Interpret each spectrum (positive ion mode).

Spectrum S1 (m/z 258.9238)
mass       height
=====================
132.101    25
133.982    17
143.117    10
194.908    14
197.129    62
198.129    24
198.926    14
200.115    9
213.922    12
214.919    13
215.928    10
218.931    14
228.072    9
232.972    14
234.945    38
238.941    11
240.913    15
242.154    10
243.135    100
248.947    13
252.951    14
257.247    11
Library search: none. No formula scored well. Neutral losses: H2O to 240.913, CH2O2 + H2O to 194.908. Eluted at 59 s.

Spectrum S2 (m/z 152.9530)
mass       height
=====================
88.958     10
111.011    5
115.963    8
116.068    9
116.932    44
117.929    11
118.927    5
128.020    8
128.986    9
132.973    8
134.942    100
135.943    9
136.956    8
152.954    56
Likely inorganic or metal-containing ion. Eluted at 116 s.

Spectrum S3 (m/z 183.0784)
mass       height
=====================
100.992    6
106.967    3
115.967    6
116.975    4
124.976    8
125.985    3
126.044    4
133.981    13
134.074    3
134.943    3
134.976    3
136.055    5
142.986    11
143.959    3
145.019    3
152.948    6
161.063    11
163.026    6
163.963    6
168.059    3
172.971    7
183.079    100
Ion formula probably C6H16O4P+. The call may need more than this one scan. Eluted at 194 s.

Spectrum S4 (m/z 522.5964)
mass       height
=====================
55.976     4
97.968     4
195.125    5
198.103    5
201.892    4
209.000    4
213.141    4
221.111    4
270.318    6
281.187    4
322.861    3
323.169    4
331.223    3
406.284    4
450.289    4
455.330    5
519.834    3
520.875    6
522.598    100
Ion formula probably C36H76N+. This scan alone may not settle the call. Eluted at 577 s.

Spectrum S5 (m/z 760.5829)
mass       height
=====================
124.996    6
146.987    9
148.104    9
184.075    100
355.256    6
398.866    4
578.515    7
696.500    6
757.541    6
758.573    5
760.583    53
Likely formula C42H82NO8P ([M+H]+, ion C42H83NO8P+). Eluted at 635 s.

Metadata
MS platform: maXis
Sample metadata: method: C18 reversed-phase UPLC, maXis Q-TOF, positive ESI; time: month 3 (visit 3); clinical group: chronic periodontitis
Study: Periodontitis
Repository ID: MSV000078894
